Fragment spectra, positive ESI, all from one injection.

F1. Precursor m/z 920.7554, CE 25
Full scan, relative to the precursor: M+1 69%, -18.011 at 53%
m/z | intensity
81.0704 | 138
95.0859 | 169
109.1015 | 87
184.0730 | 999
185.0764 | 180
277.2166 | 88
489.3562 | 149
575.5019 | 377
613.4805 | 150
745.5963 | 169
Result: Fragments with one fitting formula: 109.1015 C8H13+, 95.0859 C7H11+, 81.0704 C6H9+. Observed at 12.8 min.

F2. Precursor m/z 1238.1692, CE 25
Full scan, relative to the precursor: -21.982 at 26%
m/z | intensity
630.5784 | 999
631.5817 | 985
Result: The ion is C78H154N2NaO6+. Another ion of the same compound would help confirm this. Some main peaks are unassigned, so the spectrum may be mixed. Observed at 12.8 min.

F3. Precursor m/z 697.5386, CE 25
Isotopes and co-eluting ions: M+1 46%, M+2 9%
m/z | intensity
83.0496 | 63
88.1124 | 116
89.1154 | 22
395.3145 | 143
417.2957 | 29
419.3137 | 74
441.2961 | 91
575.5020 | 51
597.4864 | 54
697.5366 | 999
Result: Fragments with one fitting formula: 88.1124 C5H14N+, 83.0496 C5H7O+. Observed at 12.8 min.

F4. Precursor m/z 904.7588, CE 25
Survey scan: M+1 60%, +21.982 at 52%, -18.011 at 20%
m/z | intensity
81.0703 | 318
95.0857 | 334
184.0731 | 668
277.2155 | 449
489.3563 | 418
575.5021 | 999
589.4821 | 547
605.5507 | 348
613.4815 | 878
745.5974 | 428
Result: Fragments with one fitting formula: 95.0857 C7H11+, 81.0703 C6H9+. Observed at 12.8 min.

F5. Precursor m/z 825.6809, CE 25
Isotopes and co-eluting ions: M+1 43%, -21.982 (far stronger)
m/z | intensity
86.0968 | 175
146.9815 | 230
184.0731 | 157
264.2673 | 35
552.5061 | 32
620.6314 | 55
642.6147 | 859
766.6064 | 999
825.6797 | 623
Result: A weak lead: SM 41:0;O2, C46H95N2O6P, [M+Na]+. (p = 0.65). Observed at 12.9 min.

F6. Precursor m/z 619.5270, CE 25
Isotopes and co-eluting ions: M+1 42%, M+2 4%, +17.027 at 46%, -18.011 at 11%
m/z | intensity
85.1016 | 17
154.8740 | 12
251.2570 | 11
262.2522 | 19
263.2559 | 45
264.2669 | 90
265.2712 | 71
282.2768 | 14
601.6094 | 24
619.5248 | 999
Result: Best ion formula, uncertain: C37H72NaO5+. This scan alone may not settle the call. Observed at 12.9 min.

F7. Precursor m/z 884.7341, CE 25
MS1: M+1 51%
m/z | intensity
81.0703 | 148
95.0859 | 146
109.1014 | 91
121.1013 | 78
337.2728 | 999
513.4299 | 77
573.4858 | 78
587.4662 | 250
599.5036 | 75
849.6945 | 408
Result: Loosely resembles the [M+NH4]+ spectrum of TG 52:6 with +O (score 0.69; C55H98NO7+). Fragments with one fitting formula: 121.1013 C9H13+, 109.1014 C8H13+, 95.0859 C7H11+, 81.0703 C6H9+. Observed at 13.0 min.

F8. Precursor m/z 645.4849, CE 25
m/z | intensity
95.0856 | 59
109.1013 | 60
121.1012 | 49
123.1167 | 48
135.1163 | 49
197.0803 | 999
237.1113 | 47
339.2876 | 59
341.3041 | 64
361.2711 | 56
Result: Fragments with one fitting formula: 109.1013 C8H13+, 95.0856 C7H11+. The spectrum may be mixed. Observed at 13.1 min.

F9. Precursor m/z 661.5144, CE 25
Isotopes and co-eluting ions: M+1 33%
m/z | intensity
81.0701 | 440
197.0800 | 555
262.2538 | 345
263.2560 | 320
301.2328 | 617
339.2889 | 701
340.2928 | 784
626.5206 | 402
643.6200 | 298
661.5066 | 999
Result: Fragments with one fitting formula: 81.0701 C6H9+. Observed at 13.1 min.

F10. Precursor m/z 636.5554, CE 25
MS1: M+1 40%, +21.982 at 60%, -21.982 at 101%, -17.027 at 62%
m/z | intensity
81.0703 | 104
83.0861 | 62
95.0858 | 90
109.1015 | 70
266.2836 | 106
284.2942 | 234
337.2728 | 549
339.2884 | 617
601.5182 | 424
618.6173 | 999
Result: The ion is C39H74NO5+. Likely class: Glycerolipids. (p = 0.99). Observed at 13.1 min.

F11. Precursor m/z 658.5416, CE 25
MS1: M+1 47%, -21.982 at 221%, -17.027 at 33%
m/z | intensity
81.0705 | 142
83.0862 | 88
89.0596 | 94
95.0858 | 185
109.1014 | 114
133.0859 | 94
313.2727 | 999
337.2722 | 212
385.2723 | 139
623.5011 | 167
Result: The ion is C41H72NO5+. Observed at 13.1 min.

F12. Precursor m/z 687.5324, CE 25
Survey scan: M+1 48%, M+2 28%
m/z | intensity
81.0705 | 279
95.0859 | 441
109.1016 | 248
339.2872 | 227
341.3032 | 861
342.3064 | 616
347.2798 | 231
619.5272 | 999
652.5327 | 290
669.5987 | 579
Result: Fragments with one fitting formula: 109.1016 C8H13+, 95.0859 C7H11+, 81.0705 C6H9+. Observed at 13.1 min.

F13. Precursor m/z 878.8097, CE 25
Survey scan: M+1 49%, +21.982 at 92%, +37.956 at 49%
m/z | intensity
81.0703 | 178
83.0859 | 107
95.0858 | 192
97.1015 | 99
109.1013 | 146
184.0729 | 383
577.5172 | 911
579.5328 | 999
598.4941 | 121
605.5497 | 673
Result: Fragments with one fitting formula: 109.1013 C8H13+, 97.1015 C7H13+, 95.0858 C7H11+, 83.0859 C6H11+, 81.0703 C6H9+. Observed at 13.2 min.

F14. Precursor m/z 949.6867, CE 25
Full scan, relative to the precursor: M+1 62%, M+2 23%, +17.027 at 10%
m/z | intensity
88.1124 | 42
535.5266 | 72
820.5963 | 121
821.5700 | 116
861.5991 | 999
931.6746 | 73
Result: Best ion formula, uncertain: C57H98KO8+. Observed at 13.2 min.

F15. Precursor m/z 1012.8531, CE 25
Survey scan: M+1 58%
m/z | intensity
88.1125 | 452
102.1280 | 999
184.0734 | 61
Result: Fragments with one fitting formula: 102.1280 C6H16N+, 88.1125 C5H14N+. Observed at 13.2 min.

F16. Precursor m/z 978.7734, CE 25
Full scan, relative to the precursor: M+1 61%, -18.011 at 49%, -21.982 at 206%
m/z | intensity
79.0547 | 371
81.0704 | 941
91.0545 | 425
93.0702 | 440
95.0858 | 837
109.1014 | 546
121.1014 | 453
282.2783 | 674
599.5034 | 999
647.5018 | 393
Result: Best ion formula, uncertain: C54H106NO13+. What was isolated is the M+2 isotope of that ion. (p = 0.56). Observed at 13.2 min.

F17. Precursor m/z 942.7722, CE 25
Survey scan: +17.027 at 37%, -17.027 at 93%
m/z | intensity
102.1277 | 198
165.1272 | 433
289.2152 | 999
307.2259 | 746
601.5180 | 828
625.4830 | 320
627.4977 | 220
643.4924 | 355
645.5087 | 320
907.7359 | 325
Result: Losses from the precursor: H2O + NH3 to 907.7359. Fragments with one fitting formula: 102.1277 C6H16N+. Observed at 13.2 min.

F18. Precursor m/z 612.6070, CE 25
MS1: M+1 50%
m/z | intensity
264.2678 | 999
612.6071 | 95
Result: Best ion formula, uncertain: C42H78NO+. Another ion of the same compound would help confirm this. (p = 0.82). Observed at 13.2 min.

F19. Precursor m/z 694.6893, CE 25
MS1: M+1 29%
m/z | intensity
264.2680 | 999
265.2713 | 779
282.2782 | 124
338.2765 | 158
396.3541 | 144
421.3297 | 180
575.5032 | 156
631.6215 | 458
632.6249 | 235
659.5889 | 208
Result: No confident match or formula. Observed at 13.2 min.

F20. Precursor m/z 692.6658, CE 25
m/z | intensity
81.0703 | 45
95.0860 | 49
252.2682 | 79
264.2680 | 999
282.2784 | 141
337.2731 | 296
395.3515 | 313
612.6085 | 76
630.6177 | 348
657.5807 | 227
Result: Ranked ion formulas (unconfirmed): C43H86N3O3+, score 0.11. Observed at 13.3 min.

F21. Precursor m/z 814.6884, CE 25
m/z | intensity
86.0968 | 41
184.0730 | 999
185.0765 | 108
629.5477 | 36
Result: Probably SM 42:2;O2, C47H93N2O6P, as [M+H]+. What was isolated is the M+1 isotope of that ion. (p = 0.82). Observed at 13.3 min.

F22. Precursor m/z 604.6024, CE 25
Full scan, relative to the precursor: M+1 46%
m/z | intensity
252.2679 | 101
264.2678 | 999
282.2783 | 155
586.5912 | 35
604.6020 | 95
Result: The ion is C40H78NO2+. Observed at 13.3 min.

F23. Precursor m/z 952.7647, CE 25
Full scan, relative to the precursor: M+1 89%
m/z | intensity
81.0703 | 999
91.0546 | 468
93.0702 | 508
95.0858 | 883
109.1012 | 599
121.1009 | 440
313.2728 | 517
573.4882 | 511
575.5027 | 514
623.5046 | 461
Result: Fragments with one fitting formula: 121.1009 C9H13+, 109.1012 C8H13+, 95.0858 C7H11+, 93.0702 C7H9+, 91.0546 C7H7+, 81.0703 C6H9+. Commonly read as 91.0546 (benzyl or tropylium), though other structures fit. Observed at 13.3 min.

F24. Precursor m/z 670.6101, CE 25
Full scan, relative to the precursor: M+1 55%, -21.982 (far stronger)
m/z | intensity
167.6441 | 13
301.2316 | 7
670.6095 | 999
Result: The ion is C42H81NNaO3+. Another ion of the same compound would help confirm this. Observed at 13.3 min.

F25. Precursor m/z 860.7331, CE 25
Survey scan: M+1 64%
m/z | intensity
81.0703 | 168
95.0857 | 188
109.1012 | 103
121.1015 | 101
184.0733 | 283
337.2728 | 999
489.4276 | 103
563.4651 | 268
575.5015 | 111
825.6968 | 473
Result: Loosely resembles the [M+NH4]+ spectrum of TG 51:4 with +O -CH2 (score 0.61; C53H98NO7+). Losses from the precursor: H2O + NH3 to 825.6968. Fragments with one fitting formula: 121.1015 C9H13+, 109.1012 C8H13+, 95.0857 C7H11+, 81.0703 C6H9+. Observed at 13.3 min.

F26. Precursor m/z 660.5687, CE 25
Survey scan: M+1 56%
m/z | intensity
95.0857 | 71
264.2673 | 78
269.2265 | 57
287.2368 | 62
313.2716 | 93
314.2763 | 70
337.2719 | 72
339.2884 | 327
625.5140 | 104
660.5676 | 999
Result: A weak lead: Cer 40:1;O2, C40H79NO3, [M+K]+. Another ion of the same compound would help confirm this. (p = 0.50). Observed at 13.3 min.

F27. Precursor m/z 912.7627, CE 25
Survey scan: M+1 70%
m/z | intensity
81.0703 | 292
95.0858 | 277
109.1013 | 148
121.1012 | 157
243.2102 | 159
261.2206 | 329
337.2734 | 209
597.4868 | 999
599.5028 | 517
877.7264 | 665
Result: Best ion formula, uncertain: C57H102NO7+. Observed at 13.3 min.

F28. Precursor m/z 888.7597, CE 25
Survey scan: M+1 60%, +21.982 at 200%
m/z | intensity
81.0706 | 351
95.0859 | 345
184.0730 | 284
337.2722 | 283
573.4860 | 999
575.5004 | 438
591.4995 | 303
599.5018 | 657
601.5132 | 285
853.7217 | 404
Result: Fragments with one fitting formula: 95.0859 C7H11+, 81.0706 C6H9+. Observed at 13.4 min.

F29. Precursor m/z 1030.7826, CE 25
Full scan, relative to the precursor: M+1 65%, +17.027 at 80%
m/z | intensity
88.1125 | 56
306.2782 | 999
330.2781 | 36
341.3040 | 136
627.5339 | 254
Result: Best ion formula, uncertain: C61H109NO9P+. Observed at 13.4 min.

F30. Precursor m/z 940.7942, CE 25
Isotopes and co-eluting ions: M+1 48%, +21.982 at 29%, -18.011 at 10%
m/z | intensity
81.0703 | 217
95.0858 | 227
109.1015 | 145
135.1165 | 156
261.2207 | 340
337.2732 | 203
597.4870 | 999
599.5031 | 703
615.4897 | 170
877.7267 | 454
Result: Best ion formula, uncertain: C59H106NO7+. Observed at 13.5 min.

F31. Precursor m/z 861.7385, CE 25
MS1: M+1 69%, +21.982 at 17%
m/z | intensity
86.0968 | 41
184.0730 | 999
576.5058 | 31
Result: A weak lead: SM 44:0;O3, C49H101N2O7P, [M+H]+. (p = 0.68). Observed at 13.5 min.

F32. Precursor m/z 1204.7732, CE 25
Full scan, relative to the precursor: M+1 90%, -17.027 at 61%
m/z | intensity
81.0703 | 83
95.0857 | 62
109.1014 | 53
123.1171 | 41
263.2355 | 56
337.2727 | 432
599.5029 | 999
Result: Fragments with one fitting formula: 109.1014 C8H13+, 95.0857 C7H11+, 81.0703 C6H9+. Observed at 13.5 min.

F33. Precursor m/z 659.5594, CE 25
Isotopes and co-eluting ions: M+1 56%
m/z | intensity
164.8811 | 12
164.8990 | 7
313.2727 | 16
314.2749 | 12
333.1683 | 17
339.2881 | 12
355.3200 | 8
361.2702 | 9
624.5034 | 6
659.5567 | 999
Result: The ion is C40H76NaO5+. Another ion of the same compound would help confirm this. Observed at 13.5 min.

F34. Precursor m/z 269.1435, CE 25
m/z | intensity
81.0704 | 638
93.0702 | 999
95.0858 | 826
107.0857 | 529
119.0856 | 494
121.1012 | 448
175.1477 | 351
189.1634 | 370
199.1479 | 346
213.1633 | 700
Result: Fragments with one fitting formula: 119.0856 C9H11+, 107.0857 C8H11+, 95.0858 C7H11+, 93.0702 C7H9+, 81.0704 C6H9+. The spectrum may be mixed. Observed at 13.6 min.

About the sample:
Sample origin: Mus musculus
MS platform: Thermo Q Exactive Plus Orbitrap
Study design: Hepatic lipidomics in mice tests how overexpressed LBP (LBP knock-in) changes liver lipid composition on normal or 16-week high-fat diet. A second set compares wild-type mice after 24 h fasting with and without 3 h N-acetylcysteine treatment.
Genotype: wild type
Method: positive mode, reversed phase C18
Material: liver
Treatment: 24 h fasting, no NAC
Sample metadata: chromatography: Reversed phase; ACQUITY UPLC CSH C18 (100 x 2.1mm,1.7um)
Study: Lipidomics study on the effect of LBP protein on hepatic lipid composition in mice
